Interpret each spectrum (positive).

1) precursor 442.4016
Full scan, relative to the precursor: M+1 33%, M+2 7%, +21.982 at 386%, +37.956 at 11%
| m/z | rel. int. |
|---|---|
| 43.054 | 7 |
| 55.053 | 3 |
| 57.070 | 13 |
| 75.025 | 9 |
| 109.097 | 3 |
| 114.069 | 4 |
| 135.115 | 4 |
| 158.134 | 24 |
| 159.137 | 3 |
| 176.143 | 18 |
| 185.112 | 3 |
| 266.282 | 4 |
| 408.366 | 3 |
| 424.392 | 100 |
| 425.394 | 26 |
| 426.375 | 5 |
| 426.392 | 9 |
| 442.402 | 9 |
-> Neutral losses: H2O to 424.392. Formula candidates: C30H52NO+ (52% of fragment height). The first would be C30H51NO as [M+H]+. If C30H52NO+: main product ions: 426.375 C29H48NO+, 424.392 C30H50N+, 266.282 C18H36N+, 176.143 C12H18N+, 57.070 C4H9+, 43.054 C3H7+. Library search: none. Eluted at 21.0 min. Collision energy 20.

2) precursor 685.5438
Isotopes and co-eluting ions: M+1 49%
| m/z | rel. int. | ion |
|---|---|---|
| 119.080 | 2 |  |
| 135.116 | 1 |  |
| 152.149 | 1 |  |
| 159.115 | 1 |  |
| 161.132 | 1 |  |
| 175.144 | 1 |  |
| 317.204 | 96 | C18H30NaO3+ |
| 318.208 | 13 |  |
| 319.216 | 5 |  |
| 551.131 | 1 |  |
| 685.543 | 100 | precursor |
-> Likely formula C45H74O3 ([M+Na]+, ion C45H74NaO3+). Class: Steroids and steroid derivatives. Confidence 0.82. Eluted at 21.0 min. Collision energy 20.

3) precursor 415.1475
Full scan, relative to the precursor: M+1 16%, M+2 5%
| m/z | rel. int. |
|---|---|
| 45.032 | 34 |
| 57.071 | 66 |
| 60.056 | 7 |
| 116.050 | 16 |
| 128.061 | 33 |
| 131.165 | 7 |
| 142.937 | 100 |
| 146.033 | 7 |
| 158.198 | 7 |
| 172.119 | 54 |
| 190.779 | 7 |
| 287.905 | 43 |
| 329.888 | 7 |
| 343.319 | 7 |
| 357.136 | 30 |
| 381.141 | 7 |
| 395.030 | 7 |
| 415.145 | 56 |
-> By mass alone: 57.071 C4H9+, 45.032 C2H5O+. No confident formula. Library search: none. Eluted at 21.0 min. Collision energy 20.

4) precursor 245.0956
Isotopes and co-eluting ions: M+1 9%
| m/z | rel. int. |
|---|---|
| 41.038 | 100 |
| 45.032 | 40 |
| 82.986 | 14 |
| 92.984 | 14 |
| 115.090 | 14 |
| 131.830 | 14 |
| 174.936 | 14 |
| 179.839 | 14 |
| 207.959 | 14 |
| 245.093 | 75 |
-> By mass alone: 45.032 C2H5O+, 41.038 C3H5+. No confident formula. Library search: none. Eluted at 21.0 min. Collision energy 20.

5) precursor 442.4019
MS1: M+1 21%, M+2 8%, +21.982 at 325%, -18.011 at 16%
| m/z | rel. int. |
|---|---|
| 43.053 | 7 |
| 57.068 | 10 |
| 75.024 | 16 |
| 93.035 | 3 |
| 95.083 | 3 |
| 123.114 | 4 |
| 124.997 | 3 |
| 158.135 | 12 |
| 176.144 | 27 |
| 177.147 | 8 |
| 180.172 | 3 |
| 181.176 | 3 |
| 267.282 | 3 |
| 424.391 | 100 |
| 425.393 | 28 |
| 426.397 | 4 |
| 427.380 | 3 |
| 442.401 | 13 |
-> Neutral losses: H2O to 424.391. Formula candidates: C30H52NO+ (58% of fragment height). The first would be C30H51NO as [M+H]+. If C30H52NO+: fragment formulas: 424.391 C30H50N+, 176.144 C12H18N+, 57.068 C4H9+, 43.053 C3H7+. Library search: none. Eluted at 21.0 min. Collision energy 20.

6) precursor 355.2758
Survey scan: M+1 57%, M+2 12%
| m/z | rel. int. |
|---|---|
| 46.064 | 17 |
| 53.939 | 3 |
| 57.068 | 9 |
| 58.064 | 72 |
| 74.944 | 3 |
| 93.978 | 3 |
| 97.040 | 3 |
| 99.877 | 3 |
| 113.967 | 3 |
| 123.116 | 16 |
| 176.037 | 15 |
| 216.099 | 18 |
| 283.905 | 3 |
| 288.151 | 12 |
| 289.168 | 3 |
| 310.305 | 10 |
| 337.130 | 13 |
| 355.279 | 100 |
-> By mass alone: 58.064 C3H8N+, 57.068 C4H9+, 46.064 C2H8N+. No confident formula. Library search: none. Eluted at 21.0 min. Collision energy 20.

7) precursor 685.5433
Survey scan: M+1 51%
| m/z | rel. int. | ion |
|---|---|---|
| 107.083 | 1 |  |
| 109.100 | 1 |  |
| 121.100 | 2 |  |
| 149.132 | 1 |  |
| 161.129 | 2 |  |
| 201.159 | 1 |  |
| 203.177 | 1 |  |
| 215.177 | 1 |  |
| 247.239 | 1 |  |
| 317.204 | 88 | C18H30NaO3+ |
| 317.225 | 4 |  |
| 318.208 | 15 |  |
| 318.302 | 1 |  |
| 319.214 | 4 |  |
| 320.221 | 1 |  |
| 474.888 | 1 |  |
| 685.543 | 100 | precursor |
-> Likely formula C45H74O3 ([M+Na]+, ion C45H74NaO3+). Class: Steroids and steroid derivatives. Confidence 0.81. Eluted at 21.0 min. Collision energy 20.

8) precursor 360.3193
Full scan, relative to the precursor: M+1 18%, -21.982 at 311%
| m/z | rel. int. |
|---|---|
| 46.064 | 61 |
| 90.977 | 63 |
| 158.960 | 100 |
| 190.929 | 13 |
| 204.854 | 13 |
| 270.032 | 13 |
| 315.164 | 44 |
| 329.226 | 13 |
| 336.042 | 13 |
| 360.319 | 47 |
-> The ion is C22H43NNaO+. Another ion of the same compound would help confirm this. Eluted at 21.0 min. Collision energy 20.

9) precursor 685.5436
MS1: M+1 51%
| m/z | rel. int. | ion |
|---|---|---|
| 60.079 | 1 |  |
| 135.115 | 4 |  |
| 147.113 | 1 |  |
| 161.131 | 2 |  |
| 171.060 | 2 |  |
| 175.152 | 1 |  |
| 201.161 | 1 |  |
| 229.194 | 3 |  |
| 247.237 | 1 |  |
| 279.826 | 1 |  |
| 317.204 | 97 | C18H30NaO3+ |
| 318.208 | 19 |  |
| 319.182 | 1 |  |
| 319.217 | 2 |  |
| 369.341 | 3 |  |
| 375.446 | 1 |  |
| 618.508 | 2 |  |
| 685.544 | 100 | precursor |
-> Likely formula C45H74O3 ([M+Na]+, ion C45H74NaO3+). Class: Steroids and steroid derivatives. Confidence 0.81. Eluted at 21.0 min. Collision energy 20.

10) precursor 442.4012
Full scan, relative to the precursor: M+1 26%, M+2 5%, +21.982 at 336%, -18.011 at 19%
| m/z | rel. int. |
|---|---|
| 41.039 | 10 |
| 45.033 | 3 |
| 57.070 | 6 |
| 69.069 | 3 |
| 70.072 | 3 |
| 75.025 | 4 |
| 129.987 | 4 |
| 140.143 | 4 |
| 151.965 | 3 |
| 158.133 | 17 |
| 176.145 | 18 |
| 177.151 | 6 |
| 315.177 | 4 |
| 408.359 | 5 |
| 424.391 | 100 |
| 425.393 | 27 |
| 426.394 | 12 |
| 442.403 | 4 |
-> Neutral losses: H2O to 424.391. Formula candidates: C30H52NO+ (48% of fragment height). The first would be C30H51NO as [M+H]+. If C30H52NO+: fragment formulas: 424.391 C30H50N+, 408.359 C29H46N+, 57.070 C4H9+, 41.039 C3H5+. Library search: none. Eluted at 21.0 min. Collision energy 20.

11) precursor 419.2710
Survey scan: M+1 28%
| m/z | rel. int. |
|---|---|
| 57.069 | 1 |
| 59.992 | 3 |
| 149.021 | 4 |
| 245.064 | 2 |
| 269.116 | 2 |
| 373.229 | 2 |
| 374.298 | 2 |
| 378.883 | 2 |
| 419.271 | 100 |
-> Ion formula probably C23H40NaO5+. Another ion of the same compound would help confirm this. Eluted at 21.0 min. Collision energy 20.

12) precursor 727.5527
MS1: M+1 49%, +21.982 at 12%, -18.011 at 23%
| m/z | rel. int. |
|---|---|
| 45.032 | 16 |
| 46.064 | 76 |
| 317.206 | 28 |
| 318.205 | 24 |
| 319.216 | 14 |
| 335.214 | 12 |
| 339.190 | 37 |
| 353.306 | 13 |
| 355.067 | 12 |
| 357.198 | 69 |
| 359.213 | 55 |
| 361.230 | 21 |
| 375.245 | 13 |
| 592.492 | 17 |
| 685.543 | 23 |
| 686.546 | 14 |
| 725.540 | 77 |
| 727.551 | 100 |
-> Neutral losses: C2H2O to 685.543. By mass alone: 46.064 C2H8N+, 45.032 C2H5O+. No confident formula. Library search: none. Eluted at 21.0 min. Collision energy 20.

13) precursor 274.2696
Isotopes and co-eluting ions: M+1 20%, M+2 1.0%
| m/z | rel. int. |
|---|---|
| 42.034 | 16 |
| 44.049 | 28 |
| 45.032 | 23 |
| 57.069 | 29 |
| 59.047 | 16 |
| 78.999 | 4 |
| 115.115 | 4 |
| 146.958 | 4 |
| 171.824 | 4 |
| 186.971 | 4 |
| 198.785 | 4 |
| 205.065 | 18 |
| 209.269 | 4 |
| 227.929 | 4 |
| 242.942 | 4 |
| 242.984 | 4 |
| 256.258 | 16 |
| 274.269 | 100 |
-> Neutral losses: H2O to 256.258. Formula candidates: C16H36NO2+ (45% of fragment height). The first would be C16H35NO2 as [M+H]+. If C16H36NO2+: assigned ions: 59.047 C3H7O+, 57.069 C4H9+, 45.032 C2H5O+, 44.049 C2H6N+, 42.034 C2H4N+. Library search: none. Eluted at 21.0 min. Collision energy 20.

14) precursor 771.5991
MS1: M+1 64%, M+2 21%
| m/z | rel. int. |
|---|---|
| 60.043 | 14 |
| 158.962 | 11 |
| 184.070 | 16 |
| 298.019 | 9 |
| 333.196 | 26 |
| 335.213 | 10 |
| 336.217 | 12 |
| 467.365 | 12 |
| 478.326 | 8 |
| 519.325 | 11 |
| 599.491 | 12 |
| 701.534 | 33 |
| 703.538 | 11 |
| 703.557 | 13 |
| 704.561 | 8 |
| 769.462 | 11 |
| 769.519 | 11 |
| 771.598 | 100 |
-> Neutral losses: C5H8 to 703.538. By mass alone: 60.043 C2H6NO+. No confident formula. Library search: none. Eluted at 21.0 min. Collision energy 20.

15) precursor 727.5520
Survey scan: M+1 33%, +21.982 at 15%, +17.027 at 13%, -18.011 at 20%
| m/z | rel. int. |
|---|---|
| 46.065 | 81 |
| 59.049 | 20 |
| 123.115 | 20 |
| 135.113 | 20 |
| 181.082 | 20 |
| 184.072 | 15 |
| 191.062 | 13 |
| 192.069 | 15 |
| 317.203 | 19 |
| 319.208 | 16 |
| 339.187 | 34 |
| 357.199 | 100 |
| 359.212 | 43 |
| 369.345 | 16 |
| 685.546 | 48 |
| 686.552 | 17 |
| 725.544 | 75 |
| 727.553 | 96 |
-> Neutral losses: C2H2O to 685.546. By mass alone: 59.049 C3H7O+, 46.065 C2H8N+. No confident formula. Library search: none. Eluted at 21.0 min. Collision energy 20.

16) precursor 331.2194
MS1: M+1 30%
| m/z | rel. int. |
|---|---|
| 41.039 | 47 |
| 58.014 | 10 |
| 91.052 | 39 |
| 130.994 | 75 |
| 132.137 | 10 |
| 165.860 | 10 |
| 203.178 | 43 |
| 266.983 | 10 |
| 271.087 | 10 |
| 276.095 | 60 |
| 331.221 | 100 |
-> By mass alone: 132.137 C7H18NO+, 41.039 C3H5+. No confident formula. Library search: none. Eluted at 21.0 min. Collision energy 20.

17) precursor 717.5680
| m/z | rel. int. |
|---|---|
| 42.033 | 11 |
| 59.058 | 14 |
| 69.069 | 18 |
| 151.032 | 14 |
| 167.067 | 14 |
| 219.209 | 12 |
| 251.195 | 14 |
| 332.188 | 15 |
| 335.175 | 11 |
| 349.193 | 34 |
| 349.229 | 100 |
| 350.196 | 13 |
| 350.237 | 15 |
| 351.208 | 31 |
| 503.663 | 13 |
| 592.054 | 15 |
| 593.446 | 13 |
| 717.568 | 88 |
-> By mass alone: 69.069 C5H9+, 42.033 C2H4N+. No confident formula. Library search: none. The spectrum may be mixed. Eluted at 21.0 min. Collision energy 20.

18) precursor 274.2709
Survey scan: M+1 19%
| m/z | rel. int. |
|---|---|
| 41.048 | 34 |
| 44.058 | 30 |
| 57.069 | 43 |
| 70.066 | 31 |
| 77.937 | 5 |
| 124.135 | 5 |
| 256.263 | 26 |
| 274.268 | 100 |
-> By mass alone: 70.066 C4H8N+, 57.069 C4H9+. Possible markers: 70.066 (proline immonium). No confident formula. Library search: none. Eluted at 21.0 min. Collision energy 20.

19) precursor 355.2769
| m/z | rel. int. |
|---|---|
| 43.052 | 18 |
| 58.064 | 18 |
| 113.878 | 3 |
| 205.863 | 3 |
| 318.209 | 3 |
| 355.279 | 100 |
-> By mass alone: 58.064 C3H8N+, 43.052 C3H7+. Formula candidates: C20H39N2OS+ (61% of fragment height). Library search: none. Eluted at 21.0 min. Collision energy 20.

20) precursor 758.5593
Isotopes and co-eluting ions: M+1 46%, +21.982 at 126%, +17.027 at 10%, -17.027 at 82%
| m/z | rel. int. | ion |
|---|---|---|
| 86.095 | 4 |  |
| 184.071 | 100 | C5H15NO4P+ |
| 319.183 | 3 |  |
| 332.227 | 3 |  |
| 357.140 | 3 |  |
| 370.353 | 5 |  |
| 475.293 | 5 |  |
| 484.139 | 5 |  |
| 488.867 | 3 |  |
| 585.384 | 3 |  |
| 685.545 | 3 |  |
| 688.562 | 3 |  |
| 689.563 | 4 |  |
| 701.542 | 3 |  |
| 702.851 | 3 |  |
| 756.203 | 7 |  |
| 756.668 | 4 |  |
| 758.558 | 12 | precursor |
-> Likely formula C42H80NO8P ([M+H]+, ion C42H81NO8P+). Confidence 0.74. Eluted at 21.0 min. Collision energy 20.

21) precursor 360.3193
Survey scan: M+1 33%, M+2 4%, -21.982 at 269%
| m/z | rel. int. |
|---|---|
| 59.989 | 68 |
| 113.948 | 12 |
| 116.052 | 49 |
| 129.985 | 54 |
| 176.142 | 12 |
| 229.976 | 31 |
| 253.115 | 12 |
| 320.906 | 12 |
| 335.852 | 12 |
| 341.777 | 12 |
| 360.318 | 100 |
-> The ion is C22H43NNaO+. Another ion of the same compound would help confirm this. Eluted at 21.0 min. Collision energy 20.

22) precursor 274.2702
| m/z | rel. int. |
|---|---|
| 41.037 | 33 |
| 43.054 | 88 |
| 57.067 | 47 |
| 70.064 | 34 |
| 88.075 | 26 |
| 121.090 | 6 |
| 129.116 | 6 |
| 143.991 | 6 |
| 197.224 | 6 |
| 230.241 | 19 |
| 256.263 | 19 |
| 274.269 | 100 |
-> By mass alone: 88.075 C4H10NO+, 70.064 C4H8N+, 43.054 C3H7+, 41.037 C3H5+. Possible markers: 70.064 (proline immonium). No confident formula. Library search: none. Eluted at 21.0 min. Collision energy 20.

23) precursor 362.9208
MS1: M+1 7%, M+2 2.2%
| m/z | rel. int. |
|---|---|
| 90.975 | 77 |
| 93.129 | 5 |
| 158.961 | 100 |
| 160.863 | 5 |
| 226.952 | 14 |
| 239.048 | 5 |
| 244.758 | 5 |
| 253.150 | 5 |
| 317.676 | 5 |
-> Likely salt cluster ion: C5H5O10Na6+. Confidence 0.94. Eluted at 21.1 min. Collision energy 20.

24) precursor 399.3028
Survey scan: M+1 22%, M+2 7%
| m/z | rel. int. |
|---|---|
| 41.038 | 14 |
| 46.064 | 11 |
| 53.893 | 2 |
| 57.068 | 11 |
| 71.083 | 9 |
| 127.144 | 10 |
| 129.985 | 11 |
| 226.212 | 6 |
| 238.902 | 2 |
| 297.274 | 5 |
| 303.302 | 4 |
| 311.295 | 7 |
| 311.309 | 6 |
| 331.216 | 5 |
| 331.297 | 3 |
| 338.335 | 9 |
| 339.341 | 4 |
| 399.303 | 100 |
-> By mass alone: 71.083 C5H11+, 57.068 C4H9+, 46.064 C2H8N+, 41.038 C3H5+. No confident formula. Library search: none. Eluted at 21.1 min. Collision energy 20.

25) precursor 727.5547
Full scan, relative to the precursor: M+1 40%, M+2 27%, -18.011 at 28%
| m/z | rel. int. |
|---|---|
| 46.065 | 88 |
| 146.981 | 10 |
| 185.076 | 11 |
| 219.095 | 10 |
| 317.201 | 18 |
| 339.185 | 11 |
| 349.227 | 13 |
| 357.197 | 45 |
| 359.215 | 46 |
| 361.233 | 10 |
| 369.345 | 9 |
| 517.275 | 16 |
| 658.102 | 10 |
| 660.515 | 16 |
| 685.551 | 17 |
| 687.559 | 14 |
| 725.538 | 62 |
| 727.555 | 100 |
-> Neutral losses: C2H2O to 685.551. By mass alone: 46.065 C2H8N+. No confident formula. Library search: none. Eluted at 21.1 min. Collision energy 20.

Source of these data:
Organism: Homo sapiens
MS platform: Bruker TIMS tof MS
Preparation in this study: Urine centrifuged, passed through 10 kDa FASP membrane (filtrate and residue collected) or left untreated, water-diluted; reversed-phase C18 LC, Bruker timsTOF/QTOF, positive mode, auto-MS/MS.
Run details: material: urine; extract: untreated raw urine; sample source: Urine; factor: Metabolite peak Area; chromatography: Reversed phase; Bruker Intensity Solo 1.8 C18-2 (2.1 × 100 mm 1.8 μm 90 Å)
Project: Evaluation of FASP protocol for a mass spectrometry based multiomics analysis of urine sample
